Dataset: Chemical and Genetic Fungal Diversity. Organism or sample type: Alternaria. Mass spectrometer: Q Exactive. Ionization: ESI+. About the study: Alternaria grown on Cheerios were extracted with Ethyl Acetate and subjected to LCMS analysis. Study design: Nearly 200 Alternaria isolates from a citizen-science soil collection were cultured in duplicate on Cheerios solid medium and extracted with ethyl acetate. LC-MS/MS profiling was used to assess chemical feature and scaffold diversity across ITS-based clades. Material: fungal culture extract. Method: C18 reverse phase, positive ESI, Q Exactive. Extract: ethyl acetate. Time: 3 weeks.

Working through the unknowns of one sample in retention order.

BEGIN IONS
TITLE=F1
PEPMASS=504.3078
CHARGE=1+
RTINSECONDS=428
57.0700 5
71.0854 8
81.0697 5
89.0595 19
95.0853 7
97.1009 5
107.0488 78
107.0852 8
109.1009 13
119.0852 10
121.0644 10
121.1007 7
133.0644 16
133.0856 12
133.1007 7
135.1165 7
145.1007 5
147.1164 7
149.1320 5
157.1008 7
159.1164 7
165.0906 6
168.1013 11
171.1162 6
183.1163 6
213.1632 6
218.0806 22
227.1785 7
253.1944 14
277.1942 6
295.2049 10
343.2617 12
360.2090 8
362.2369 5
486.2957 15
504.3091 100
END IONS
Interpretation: Formula candidates: C25H47NO7P+ (96% of fragment height). If right, neutral C25H46NO7P, [M+H]+. Low-mass fragments fit 109.1009 C8H13+, 107.0488 C7H7O+, 89.0595 C4H9O2+. Commonly read as 89.0595 (polyethylene glycol unit), though other structures fit.

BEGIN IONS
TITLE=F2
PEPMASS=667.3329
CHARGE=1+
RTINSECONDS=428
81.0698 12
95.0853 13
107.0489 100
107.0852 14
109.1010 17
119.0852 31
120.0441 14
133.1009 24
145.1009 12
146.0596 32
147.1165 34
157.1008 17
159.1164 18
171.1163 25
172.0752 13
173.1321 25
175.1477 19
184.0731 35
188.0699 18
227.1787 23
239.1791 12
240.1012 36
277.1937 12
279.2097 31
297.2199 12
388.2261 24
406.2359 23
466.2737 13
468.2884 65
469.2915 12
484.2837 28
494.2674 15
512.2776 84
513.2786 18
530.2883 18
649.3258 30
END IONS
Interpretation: Formula candidates: C38H48N2NaO7+ (95% of fragment height). Low-mass fragments fit 173.1321 C13H17+, 119.0852 C9H11+, 107.0489 C7H7O+.

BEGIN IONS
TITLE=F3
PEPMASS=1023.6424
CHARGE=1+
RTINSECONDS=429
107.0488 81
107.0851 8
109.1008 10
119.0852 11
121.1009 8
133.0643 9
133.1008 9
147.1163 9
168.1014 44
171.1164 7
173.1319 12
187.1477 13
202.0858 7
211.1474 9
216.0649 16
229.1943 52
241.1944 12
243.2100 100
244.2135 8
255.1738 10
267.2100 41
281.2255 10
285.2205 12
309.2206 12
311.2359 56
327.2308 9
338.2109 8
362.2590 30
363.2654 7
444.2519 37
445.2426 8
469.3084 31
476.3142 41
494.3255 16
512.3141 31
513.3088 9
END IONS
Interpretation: Low-mass fragments fit 173.1319 C13H17+, 119.0852 C9H11+, 107.0488 C7H7O+.

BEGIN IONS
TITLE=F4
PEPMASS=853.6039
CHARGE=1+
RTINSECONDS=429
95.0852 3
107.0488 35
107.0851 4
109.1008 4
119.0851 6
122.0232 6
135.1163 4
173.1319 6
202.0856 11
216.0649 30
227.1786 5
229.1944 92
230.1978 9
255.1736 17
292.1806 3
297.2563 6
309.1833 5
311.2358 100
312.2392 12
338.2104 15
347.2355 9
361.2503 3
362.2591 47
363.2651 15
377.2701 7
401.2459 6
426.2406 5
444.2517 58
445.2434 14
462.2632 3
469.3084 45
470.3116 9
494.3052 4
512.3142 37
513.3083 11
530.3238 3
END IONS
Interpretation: Low-mass fragments fit 173.1319 C13H17+, 119.0851 C9H11+, 107.0488 C7H7O+.

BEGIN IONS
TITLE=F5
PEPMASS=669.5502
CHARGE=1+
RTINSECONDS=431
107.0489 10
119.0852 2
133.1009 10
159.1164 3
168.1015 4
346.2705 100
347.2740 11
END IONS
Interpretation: Best ion formula, uncertain: C40H74N2NaO4+.

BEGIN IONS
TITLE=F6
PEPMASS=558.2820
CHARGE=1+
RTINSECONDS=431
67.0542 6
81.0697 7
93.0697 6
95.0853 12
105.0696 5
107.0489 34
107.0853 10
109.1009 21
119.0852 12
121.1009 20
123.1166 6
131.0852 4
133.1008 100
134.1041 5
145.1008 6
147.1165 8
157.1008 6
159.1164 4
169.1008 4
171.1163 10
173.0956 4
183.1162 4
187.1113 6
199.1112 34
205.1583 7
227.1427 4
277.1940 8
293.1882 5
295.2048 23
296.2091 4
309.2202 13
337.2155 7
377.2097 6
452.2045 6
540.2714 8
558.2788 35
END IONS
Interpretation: Formula candidates: C27H45NO9P+ (100% of fragment height); C34H40NO6+ (100% of fragment height). If right, neutral C27H44NO9P, [M+H]+. Under C27H45NO9P+: assigned ions: 309.2202 C22H29O+, 295.2048 C21H27O+, 199.1112 C14H15O+, 109.1009 C8H13+, 107.0489 C7H7O+, 95.0853 C7H11+.

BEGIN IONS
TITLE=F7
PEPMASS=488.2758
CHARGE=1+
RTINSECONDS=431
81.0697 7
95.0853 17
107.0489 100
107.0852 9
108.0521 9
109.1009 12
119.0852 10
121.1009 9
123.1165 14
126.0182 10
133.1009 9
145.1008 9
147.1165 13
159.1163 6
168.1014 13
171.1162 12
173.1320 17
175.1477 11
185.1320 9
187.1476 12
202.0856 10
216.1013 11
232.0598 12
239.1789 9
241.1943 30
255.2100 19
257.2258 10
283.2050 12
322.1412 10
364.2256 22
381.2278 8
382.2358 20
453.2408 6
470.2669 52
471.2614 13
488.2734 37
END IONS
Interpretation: Assigned ions: 470.2669 C31H36NO3+, 382.2358 C24H32NO3+, 364.2256 C24H30NO2+, 255.2100 C19H27+, 241.1943 C18H25+, 107.0489 C7H7O+. Ion C31H38NO4+, likely [M+H]+ of C31H37NO4; structure open.

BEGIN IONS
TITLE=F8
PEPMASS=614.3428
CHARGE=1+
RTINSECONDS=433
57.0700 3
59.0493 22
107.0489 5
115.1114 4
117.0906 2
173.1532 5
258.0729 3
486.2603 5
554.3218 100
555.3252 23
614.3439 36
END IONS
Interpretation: Best ion formula, uncertain: C36H49NNaO6+.

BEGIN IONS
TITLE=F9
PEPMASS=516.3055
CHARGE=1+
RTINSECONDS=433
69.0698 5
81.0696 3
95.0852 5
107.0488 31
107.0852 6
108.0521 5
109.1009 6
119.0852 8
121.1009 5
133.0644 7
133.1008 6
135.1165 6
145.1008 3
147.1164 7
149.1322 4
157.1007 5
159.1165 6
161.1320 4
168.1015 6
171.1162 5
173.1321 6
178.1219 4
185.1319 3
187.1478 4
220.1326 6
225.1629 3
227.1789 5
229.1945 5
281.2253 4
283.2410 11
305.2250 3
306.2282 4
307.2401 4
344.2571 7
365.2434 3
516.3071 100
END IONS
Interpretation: Best ion formula, uncertain: C31H43NNaO4+. This ion alone may not settle the call.

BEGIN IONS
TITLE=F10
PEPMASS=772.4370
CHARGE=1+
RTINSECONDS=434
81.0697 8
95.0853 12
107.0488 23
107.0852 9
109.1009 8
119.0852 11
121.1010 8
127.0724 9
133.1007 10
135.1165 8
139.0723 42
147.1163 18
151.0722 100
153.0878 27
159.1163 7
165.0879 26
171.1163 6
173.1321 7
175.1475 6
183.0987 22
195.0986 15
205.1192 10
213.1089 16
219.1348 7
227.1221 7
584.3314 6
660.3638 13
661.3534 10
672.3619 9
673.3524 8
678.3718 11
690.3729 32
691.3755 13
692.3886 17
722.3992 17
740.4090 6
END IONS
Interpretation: Low-mass fragments fit 119.0852 C9H11+, 107.0488 C7H7O+, 95.0853 C7H11+.

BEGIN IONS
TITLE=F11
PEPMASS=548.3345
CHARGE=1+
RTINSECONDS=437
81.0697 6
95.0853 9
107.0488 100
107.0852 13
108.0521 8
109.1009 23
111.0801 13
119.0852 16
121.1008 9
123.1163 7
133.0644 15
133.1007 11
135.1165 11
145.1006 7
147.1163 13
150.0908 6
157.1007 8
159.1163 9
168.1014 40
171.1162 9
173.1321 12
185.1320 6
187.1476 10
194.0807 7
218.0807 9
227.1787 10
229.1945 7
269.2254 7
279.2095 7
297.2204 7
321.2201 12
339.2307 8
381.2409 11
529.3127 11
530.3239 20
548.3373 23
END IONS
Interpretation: Best ion formula, uncertain: C34H46NO5+. This ion alone may not settle the call.

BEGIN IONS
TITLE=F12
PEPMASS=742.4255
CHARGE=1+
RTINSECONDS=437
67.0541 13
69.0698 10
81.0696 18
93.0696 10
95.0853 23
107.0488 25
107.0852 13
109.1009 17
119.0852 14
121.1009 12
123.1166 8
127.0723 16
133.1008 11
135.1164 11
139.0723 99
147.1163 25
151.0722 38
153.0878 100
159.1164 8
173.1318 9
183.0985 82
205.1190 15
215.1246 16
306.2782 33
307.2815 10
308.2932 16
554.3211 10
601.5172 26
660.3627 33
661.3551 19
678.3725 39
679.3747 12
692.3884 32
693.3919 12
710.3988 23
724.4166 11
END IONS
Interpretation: Formula candidates: C36H66NNaO11P+ (95% of fragment height). Mass differences fit H2O to 724.4166, CH4O to 710.3988. Low-mass fragments fit 107.0488 C7H7O+, 95.0853 C7H11+, 81.0696 C6H9+.

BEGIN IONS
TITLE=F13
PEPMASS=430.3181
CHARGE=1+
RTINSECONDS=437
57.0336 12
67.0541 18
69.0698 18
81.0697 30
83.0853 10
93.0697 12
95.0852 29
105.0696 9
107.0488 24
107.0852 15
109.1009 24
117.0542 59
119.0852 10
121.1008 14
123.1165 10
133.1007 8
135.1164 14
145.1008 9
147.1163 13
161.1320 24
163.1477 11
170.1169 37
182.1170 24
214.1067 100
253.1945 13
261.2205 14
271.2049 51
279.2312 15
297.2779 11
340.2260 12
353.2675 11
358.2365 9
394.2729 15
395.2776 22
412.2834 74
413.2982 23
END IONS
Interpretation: Low-mass fragments fit 170.1169 C9H16NO2+, 117.0542 C5H9O3+, 81.0697 C6H9+.

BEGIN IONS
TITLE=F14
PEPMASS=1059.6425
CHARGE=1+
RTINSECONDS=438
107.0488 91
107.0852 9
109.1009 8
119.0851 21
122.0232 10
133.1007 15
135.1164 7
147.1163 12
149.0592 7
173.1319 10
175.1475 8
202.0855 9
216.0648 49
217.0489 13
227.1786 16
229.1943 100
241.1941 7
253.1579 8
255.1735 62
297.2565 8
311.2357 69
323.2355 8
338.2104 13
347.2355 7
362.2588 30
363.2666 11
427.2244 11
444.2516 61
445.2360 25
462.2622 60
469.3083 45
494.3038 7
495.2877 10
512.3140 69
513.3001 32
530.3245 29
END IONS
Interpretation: Best ion formula, uncertain: C68H87N2O8+. This ion alone may not settle the call.

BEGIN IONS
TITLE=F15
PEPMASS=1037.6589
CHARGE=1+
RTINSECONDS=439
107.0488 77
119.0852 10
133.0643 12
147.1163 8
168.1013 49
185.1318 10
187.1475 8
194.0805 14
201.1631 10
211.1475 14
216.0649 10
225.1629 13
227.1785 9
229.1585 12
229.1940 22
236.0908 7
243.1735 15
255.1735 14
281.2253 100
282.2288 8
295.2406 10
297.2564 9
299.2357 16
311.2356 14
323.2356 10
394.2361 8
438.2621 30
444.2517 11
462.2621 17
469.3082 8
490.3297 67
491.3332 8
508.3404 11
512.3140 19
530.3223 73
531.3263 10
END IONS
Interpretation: Low-mass fragments fit 119.0852 C9H11+, 107.0488 C7H7O+.
